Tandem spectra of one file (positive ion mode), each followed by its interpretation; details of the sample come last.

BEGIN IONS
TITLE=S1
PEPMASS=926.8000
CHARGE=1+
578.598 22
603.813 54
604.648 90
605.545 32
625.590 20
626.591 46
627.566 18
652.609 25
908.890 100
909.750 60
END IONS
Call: Best ion formula, uncertain: C59H106NO6+. The selected precursor is its M+2 isotope peak. RT 27.4 min.

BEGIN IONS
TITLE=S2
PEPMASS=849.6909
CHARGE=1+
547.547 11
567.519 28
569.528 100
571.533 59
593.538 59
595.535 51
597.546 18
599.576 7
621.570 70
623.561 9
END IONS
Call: Ion formula C53H94NaO6+; adduct and structure open. A better scan would help confirm this. RT 26.6 min.

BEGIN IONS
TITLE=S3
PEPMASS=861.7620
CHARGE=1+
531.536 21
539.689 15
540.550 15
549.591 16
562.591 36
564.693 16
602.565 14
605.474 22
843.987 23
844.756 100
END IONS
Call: Best ion formula, uncertain: C53H101N2O6+. Another ion of the same compound would help confirm this. RT 27.1 min.

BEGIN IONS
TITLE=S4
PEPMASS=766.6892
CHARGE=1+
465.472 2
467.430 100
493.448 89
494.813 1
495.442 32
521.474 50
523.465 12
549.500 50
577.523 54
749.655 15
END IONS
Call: Best ion formula, uncertain: C47H92NO6+. A better scan would help confirm this. RT 26.4 min.

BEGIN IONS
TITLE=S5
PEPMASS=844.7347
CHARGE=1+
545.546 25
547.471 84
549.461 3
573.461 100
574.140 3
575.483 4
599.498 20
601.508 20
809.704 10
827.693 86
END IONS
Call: Ion formula C53H98NO6+; adduct and structure open. A better scan would help confirm this. RT 26.5 min.

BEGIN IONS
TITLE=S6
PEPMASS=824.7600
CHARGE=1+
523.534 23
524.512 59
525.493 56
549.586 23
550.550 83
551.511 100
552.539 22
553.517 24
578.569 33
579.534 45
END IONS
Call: Best ion formula, uncertain: C51H100NO6+. The selected precursor is its M+2 isotope peak. RT 27.4 min.

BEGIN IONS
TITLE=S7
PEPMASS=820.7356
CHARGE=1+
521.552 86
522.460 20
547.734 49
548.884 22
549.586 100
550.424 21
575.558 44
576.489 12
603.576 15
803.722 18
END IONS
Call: Best ion formula, uncertain: C51H98NO6+. RT 26.9 min.

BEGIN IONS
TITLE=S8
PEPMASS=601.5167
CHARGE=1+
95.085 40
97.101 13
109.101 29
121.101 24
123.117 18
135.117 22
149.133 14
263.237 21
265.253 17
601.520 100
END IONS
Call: Best ion formula, uncertain: C39H69O4+. RT 27.5 min.

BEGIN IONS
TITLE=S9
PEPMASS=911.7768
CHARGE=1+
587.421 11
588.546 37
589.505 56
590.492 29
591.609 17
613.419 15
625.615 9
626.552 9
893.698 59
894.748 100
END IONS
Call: Ion formula C57H103N2O6+; adduct and structure open. Another ion of the same compound would help confirm this. RT 26.7 min.

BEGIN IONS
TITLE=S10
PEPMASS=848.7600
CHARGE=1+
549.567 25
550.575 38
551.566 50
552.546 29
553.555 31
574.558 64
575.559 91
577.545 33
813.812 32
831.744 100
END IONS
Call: Best ion formula, uncertain: C53H100NO6+. The selected precursor is its M+2 isotope peak. RT 27.2 min.

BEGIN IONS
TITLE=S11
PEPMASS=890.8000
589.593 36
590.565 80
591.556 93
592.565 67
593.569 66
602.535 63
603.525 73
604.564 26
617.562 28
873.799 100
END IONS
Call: Best ion formula, uncertain: C56H106NO6+. The selected precursor is its M+2 isotope peak. RT 27.8 min.

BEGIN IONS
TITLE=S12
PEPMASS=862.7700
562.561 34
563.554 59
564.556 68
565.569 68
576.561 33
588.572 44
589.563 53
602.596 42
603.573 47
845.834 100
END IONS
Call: Best ion formula, uncertain: C54H102NO6+. The selected precursor is its M+2 isotope peak. RT 27.3 min.

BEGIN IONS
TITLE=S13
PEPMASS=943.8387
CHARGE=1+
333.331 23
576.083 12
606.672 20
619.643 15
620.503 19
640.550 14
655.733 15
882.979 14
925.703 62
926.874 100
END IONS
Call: Ion formula C59H111N2O6+; adduct and structure open. Another ion of the same compound would help confirm this. RT 28.0 min.

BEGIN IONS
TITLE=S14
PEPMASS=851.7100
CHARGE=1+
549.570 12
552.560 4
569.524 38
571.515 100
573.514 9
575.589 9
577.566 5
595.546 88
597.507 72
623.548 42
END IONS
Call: Ion formula C53H96NaO6+; adduct and structure open. A better scan would help confirm this. RT 27.0 min.

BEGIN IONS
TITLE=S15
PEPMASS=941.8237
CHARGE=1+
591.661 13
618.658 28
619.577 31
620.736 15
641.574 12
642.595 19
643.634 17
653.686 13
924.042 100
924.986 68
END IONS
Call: Ion formula C59H109N2O6+; adduct and structure open. Another ion of the same compound would help confirm this. RT 27.6 min.

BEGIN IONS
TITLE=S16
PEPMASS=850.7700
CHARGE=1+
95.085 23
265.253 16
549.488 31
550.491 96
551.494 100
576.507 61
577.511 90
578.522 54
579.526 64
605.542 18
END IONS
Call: Best ion formula, uncertain: C53H102NO6+. The selected precursor is its M+2 isotope peak. RT 27.4 min.

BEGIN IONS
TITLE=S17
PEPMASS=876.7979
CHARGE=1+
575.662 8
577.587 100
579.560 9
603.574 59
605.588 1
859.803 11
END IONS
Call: Best ion formula, uncertain: C55H106NO6+. A better scan would help confirm this. RT 28.0 min.

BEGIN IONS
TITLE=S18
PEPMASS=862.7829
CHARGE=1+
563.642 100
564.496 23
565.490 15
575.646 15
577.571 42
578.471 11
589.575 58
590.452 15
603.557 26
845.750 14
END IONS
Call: Best ion formula, uncertain: C54H104NO6+. A better scan would help confirm this. RT 27.7 min.

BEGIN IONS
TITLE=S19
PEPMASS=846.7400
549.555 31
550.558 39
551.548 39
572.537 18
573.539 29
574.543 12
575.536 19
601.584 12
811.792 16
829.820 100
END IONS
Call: Best ion formula, uncertain: C53H98NO6+. The selected precursor is its M+2 isotope peak. RT 26.7 min.

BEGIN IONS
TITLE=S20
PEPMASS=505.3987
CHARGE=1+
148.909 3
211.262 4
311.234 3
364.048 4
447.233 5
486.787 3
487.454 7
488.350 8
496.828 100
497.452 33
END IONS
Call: Likely siloxane background ion. A better scan would help confirm this. RT 26.1 min.

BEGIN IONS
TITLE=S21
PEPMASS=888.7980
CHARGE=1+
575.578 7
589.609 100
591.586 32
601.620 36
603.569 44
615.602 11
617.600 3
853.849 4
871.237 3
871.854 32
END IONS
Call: Best ion formula, uncertain: C56H106NO6+. RT 27.7 min.

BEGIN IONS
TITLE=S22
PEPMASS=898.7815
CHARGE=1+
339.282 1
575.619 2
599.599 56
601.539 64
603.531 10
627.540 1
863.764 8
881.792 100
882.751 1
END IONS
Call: Best ion formula, uncertain: C57H104NO6+. A better scan would help confirm this. RT 27.1 min.

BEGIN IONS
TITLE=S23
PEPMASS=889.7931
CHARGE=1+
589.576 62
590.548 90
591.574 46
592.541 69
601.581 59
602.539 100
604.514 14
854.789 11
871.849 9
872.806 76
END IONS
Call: Best ion formula, uncertain: C55H105N2O6+. Another ion of the same compound would help confirm this. RT 27.6 min.

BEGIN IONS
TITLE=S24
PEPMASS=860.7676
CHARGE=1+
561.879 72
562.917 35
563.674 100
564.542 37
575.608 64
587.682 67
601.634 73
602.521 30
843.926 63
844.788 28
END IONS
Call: Best ion formula, uncertain: C54H102NO6+. RT 27.2 min.

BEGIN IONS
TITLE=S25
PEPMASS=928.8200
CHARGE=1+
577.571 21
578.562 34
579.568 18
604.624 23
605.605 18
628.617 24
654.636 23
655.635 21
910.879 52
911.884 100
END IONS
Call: Ion formula C59H108NO6+; adduct and structure open. The selected precursor is its M+2 isotope peak. RT 27.7 min.

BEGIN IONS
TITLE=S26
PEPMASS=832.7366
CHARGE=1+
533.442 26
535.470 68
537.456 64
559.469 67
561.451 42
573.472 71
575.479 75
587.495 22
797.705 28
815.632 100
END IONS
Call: Neutral losses: H2O + NH3 to 797.705. Ion formula C52H98NO6+; adduct and structure open. RT 26.9 min.

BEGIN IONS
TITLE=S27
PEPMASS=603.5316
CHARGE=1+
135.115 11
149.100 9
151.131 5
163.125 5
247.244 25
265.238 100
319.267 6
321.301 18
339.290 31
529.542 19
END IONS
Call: Best ion formula, uncertain: C39H71O4+. Much of the strong signal is not assigned to this ion. RT 27.9 min.

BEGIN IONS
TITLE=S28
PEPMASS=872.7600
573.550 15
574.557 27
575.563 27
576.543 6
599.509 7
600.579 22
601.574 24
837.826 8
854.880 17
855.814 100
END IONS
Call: Best ion formula, uncertain: C55H100NO6+. The selected precursor is its M+2 isotope peak. RT 26.6 min.

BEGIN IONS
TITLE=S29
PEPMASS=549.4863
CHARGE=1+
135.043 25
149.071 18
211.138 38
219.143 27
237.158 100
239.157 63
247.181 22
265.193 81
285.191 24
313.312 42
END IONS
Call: Ion formula C35H65O4+; adduct and structure open. A better scan would help confirm this. RT 27.5 min.

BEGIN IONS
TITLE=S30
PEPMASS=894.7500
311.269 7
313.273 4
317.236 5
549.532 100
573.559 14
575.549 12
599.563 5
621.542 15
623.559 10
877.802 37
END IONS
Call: Best ion formula, uncertain: C57H100NO6+. A better scan would help confirm this. RT 26.7 min.

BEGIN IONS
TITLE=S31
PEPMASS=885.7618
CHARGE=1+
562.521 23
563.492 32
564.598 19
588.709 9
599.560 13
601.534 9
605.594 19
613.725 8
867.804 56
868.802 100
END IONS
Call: Best ion formula, uncertain: C55H101N2O6+. Another ion of the same compound would help confirm this. RT 26.6 min.

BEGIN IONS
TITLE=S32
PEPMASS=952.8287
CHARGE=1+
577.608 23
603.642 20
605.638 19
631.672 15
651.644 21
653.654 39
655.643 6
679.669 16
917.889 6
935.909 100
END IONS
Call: Ion formula C61H110NO6+; adduct and structure open. A better scan would help confirm this. RT 27.8 min.

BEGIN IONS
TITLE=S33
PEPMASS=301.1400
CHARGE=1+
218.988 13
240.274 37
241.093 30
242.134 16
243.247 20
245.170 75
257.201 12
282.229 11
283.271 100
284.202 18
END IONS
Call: Best ion formula, uncertain: C16H22NaO4+. A better scan would help confirm this. RT 26.3 min.

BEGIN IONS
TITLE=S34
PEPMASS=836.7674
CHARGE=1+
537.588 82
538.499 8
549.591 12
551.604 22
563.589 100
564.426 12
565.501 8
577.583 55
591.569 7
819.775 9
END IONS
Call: Best ion formula, uncertain: C52H102NO6+. A better scan would help confirm this. RT 27.7 min.

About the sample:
Species: Homo sapiens
MS platform: LTQ Velos ETD
Clinical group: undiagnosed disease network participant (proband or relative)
Method: LC-MS/MS lipidomics, positive mode
Material: blood plasma
Data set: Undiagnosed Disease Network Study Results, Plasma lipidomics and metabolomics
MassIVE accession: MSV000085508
